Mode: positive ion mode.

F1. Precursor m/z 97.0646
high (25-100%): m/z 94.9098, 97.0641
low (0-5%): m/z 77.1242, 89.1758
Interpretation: Best ion formula, uncertain: C6H9O+. Possibly formed in the source. Retention 66 s.

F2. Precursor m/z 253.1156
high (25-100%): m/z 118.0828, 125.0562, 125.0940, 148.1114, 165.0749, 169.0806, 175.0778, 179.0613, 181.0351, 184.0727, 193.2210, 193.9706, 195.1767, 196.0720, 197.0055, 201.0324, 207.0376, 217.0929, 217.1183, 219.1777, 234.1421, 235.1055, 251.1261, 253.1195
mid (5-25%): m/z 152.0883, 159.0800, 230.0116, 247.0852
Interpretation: Neutral losses: H2O to 235.1055, 2 H2O to 217.0929. Formula: undetermined. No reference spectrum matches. Retention 76 s.

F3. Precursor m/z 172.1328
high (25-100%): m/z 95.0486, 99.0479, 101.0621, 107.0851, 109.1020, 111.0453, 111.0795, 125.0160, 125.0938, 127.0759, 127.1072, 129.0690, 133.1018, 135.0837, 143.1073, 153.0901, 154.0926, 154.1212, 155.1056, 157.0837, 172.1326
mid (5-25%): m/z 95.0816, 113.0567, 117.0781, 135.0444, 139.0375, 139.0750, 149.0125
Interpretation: Best ion formula, uncertain: C9H18NO2+. Possibly formed in the source. Retention 158 s.

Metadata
Sample origin: Homo sapiens
Instrument: maXis
Preparation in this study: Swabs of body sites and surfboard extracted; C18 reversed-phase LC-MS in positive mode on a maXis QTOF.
This injection: material: skin swab: Hand; method: C18 reversed phase, positive mode, maXis
Study: Surferbiome Ireland
Repository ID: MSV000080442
